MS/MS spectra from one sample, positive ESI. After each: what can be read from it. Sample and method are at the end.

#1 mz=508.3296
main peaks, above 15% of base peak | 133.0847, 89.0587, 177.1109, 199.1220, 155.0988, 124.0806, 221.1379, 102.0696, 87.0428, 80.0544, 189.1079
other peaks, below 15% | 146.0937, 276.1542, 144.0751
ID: Ion formula probably C28H46NO7+. A better scan would help confirm this. Estimated probability 0.68. RT 225 s.

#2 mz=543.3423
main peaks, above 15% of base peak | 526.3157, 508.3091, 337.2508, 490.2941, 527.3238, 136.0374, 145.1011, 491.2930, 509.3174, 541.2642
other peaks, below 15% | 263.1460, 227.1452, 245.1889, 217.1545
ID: Ion formula probably C31H47N2O6+. Estimated probability 0.84. RT 303 s.
Peak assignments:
527.3238 = C31H45NO6+•
526.3157 = C31H44NO6+ loss of NH3
490.2941 = C31H40NO4+ loss of 2 H2O + NH3
337.2508 = C24H33O+
245.1889 = C17H25O+
217.1545 = C10H21N2O3+
145.1011 = C11H13+

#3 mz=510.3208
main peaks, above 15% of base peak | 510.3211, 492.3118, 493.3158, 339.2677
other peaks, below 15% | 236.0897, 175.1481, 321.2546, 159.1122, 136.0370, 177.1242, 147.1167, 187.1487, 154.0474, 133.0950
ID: Ion formula probably C31H44NO5+. Likely class: Steroids and steroid derivatives. Estimated probability 0.89. RT 252 s.
Peak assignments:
510.3211 = C31H44NO5+ (precursor)
492.3118 = C31H42NO4+ loss of H2O
339.2677 = C24H35O+
187.1487 = C14H19+
175.1481 = C13H19+
147.1167 = C11H15+

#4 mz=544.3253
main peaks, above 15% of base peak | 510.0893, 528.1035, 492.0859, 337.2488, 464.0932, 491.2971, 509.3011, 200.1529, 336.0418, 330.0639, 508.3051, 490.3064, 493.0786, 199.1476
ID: Neutral losses: 2 H2O to 508.3051. No confident formula. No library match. RT 266 s.

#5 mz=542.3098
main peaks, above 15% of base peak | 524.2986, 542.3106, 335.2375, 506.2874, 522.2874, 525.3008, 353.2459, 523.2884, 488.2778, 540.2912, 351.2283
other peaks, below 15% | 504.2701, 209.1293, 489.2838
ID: Likely formula C31H43NO7 ([M+H]+, ion C31H44NO7+). Likely class: Steroids and steroid derivatives. Estimated probability 0.78. RT 273 s.
Peak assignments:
542.3106 = C31H44NO7+ (precursor)
524.2986 = C31H42NO6+ loss of H2O
506.2874 = C31H40NO5+ loss of 2 H2O
488.2778 = C31H38NO4+ loss of 3 H2O
353.2459 = C24H33O2+
335.2375 = C24H31O+

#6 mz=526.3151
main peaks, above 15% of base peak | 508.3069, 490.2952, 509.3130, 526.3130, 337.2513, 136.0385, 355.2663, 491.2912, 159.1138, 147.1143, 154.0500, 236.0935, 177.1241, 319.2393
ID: Ion formula probably C31H44NO6+. Estimated probability 0.68. RT 302 s.
Peak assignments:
526.3130 = C31H44NO6+ (precursor)
509.3130 = C31H43NO5+•
508.3069 = C31H42NO5+ loss of H2O
490.2952 = C31H40NO4+ loss of 2 H2O
337.2513 = C24H33O+
154.0500 = C7H8NO3+
136.0385 = C7H6NO2+
Candidates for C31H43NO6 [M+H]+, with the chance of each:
CC(CCC(=O)Nc1ccc(O)c(C(=O)O)c1)C1CCC2C3C(O)CC4CC(=O)CCC4(C)C3CCC12C (in silico) 17%
something else 83%

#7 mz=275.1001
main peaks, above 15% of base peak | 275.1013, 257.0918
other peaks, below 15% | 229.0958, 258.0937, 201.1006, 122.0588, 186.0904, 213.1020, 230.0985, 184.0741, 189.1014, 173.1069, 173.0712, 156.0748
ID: Likely formula C14H14N2O4 ([M+H]+, ion C14H15N2O4+). Estimated probability 0.87. RT 227 s.
Peak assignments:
275.1013 = C14H15N2O4+ (precursor)
257.0918 = C14H13N2O3+ loss of H2O
229.0958 = C13H13N2O2+ loss of CH2O2
186.0904 = C12H12NO+ loss of C2H3NO3
122.0588 = C7H8NO+

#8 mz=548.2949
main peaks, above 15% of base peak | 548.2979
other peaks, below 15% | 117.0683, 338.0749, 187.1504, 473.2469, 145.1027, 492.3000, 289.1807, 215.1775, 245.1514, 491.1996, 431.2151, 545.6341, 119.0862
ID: Ion formula probably C31H43NNaO6+. This ion alone may not settle the call. RT 302 s.

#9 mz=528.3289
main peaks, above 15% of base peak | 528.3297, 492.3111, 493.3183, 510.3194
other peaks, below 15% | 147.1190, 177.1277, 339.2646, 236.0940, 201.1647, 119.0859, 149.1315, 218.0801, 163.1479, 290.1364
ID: Likely formula C31H45NO6 ([M+H]+, ion C31H46NO6+). Likely class: Steroids and steroid derivatives. A better scan would help confirm this. Estimated probability 0.91. RT 293 s.
Peak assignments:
528.3297 = C31H46NO6+ (precursor)
510.3194 = C31H44NO5+ loss of H2O
493.3183 = C31H43NO4+•
492.3111 = C31H42NO4+ loss of 2 H2O
290.1364 = C16H20NO4+
218.0801 = C12H12NO3+
177.1277 = C12H17O+
163.1479 = C12H19+
149.1315 = C11H17+
119.0859 = C9H11+
Candidates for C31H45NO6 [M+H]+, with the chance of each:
CC(CCC(=O)Nc1ccc(O)c(C(=O)O)c1)C1CCC2C3CCC4CC(O)CCC4(C)C3CC(O)C12C (in silico) 11%
CC(CCC(=O)Nc1ccc(O)c(C(=O)O)c1)C1CCC2C3C(O)CC4CC(O)CCC4(C)C3CCC12C 7%
something else 82%

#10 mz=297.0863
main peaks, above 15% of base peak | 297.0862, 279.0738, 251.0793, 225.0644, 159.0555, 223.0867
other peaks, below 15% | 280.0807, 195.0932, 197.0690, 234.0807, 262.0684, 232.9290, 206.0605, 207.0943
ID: Likely formula C16H12N2O4 ([M+H]+, ion C16H13N2O4+). RT 229 s.

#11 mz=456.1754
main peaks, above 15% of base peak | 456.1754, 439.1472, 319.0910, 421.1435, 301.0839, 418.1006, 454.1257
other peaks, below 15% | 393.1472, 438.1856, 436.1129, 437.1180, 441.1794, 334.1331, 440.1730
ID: Ion formula probably C23H26N3O7+. RT 186 s.

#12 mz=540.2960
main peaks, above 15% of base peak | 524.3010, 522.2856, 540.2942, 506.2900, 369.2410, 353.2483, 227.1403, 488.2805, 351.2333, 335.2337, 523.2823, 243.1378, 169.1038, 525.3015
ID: Neutral losses: H2O to 522.2856. Formula candidates: C26H47NNaO7S+, score 0.72. Top candidate: [M+Na]+ of C26H47NO7S. Assuming C26H47NNaO7S+: main product ions: 522.2856 C26H45NNaO6S+, 227.1403 C14H20NaO+, 169.1038 C10H17S+. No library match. RT 275 s.

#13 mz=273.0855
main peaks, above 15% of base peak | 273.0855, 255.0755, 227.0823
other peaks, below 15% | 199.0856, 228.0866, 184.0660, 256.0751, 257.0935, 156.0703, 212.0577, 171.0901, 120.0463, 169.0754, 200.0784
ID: The ion is C14H13N2O4+. A better scan would help confirm this. Estimated probability 0.92. RT 232 s.
Peak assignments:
273.0855 = C14H13N2O4+ (precursor)
255.0755 = C14H11N2O3+ loss of H2O
227.0823 = C13H11N2O2+ loss of CH2O2
199.0856 = C12H11N2O+ loss of C2H2O3

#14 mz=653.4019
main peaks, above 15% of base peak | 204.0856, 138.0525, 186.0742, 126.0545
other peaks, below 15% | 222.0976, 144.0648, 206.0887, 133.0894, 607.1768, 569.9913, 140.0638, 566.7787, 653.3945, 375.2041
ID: Ion formula probably C34H57N2O10+. Estimated probability 0.63. RT 226 s.
Peak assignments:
653.3945 = C34H57N2O10+ (precursor)
222.0976 = C8H16NO6+
204.0856 = C8H14NO5+
144.0648 = C6H10NO3+
126.0545 = C6H8NO2+
Candidates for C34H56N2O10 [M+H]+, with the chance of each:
CC(=O)NC1C(OC2CCC3(C)C(C2)CC(O)C2C3CCC3(C)C(C(C)CCC(=O)NCC(=O)O)CCC23)OC(CO)C(O)C1O 29%
CC(=O)NC1C(OC2CCC3(C)C(CCC4C3CC(O)C3(C)C(C(C)CCC(=O)NCC(=O)O)CCC43)C2)OC(CO)C(O)C1O 22%
CC(=O)NC1C(OC2CC3CC(O)CCC3(C)C3CCC4(C)C(C(C)CCC(=O)NCC(=O)O)CCC4C23)OC(CO)C(O)C1O 7%
something else 42%

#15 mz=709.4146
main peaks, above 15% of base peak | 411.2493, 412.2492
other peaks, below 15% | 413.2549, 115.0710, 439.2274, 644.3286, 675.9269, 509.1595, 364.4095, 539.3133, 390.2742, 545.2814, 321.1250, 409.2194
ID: Ion formula probably C38H61O12+. This ion alone may not settle the call. RT 308 s.

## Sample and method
Source: Homo sapiens
Acquired on: maXis impact HD
Study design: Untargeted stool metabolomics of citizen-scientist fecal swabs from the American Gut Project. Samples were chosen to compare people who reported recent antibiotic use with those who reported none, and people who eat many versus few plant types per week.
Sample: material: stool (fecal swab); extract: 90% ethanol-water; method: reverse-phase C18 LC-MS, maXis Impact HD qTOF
Title: American Gut Phase 1 - Metabolomics
Keywords: human, stool, fecal, metabolome
